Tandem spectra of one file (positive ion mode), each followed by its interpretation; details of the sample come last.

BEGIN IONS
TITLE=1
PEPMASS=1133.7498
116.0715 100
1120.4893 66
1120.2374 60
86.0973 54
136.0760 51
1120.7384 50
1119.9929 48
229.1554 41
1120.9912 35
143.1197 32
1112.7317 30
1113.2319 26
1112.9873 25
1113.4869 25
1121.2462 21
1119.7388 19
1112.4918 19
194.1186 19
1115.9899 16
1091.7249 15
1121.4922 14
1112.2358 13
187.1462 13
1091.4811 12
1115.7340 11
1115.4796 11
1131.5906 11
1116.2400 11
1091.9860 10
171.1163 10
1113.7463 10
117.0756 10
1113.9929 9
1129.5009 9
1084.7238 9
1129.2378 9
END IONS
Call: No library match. No confident formula. Losses from the precursor: HF to 1113.7463. By mass alone: 143.1197 C7H15N2O+, 116.0715 C5H10NO2+, 86.0973 C5H12N+. Retention 309 s.

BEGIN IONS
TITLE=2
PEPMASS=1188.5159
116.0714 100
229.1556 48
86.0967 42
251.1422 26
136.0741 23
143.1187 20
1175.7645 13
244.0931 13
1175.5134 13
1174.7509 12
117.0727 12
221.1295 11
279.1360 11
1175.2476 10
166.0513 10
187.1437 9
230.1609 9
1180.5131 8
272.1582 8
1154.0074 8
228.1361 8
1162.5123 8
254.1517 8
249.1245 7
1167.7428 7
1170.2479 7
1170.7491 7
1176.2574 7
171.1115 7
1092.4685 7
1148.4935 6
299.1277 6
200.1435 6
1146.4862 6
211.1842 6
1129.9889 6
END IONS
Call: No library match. No confident formula. By mass alone: 116.0714 C5H10NO2+, 86.0967 C5H12N+. Retention 311 s.

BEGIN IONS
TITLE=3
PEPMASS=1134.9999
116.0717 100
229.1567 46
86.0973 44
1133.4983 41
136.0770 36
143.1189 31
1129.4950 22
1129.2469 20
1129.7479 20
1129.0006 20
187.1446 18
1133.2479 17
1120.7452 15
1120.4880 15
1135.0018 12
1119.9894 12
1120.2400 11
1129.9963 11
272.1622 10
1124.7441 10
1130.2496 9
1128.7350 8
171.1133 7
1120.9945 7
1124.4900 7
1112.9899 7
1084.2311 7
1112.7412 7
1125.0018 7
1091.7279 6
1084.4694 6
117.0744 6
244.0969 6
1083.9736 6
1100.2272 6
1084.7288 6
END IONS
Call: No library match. No confident formula. By mass alone: 136.0770 C8H10NO+, 116.0717 C5H10NO2+, 86.0973 C5H12N+. Retention 317 s.

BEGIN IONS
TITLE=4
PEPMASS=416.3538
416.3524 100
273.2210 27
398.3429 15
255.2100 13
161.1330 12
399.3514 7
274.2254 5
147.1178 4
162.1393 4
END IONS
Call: Best ion formula, uncertain: C27H46NO2+. This spectrum alone may not be enough to confirm it. Retention 332 s.

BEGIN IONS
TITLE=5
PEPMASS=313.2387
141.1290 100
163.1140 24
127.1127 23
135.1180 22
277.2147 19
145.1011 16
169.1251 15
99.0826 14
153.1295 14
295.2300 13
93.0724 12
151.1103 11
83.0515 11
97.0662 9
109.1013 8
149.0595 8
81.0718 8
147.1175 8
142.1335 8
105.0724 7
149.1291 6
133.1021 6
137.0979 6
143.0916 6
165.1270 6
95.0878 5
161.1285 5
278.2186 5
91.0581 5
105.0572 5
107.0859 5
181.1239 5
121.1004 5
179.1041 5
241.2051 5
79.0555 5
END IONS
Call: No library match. Formula candidates: C18H33O4+ (score 0.86, explains 41%). If right, neutral C18H32O4, [M+H]+. Under C18H33O4+: assigned ions: 295.2300 C18H31O3+, 181.1239 C11H17O2+, 147.1175 C11H15+, 141.1290 C9H17O+, 137.0979 C9H13O+, 135.1180 C10H15+, 133.1021 C10H13+, 127.1127 C8H15O+, 109.1013 C8H13+, 107.0859 C8H11+, 97.0662 C6H9O+, 79.0555 C6H7+. Losses from the precursor: H2O to 295.2300. Retention 335 s.

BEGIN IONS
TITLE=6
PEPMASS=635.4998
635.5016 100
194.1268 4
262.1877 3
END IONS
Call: Best ion formula, uncertain: C37H67N2O6+. This ion alone may not settle the call. Estimated probability 0.60. Retention 568 s.

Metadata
Source given for the study: food metagenome
Acquired on: maXis
Material: tomato paste
Method: dilution 1x
Study: GFOP - subsets - Qemistree
Keywords: food, global foodomics
Repository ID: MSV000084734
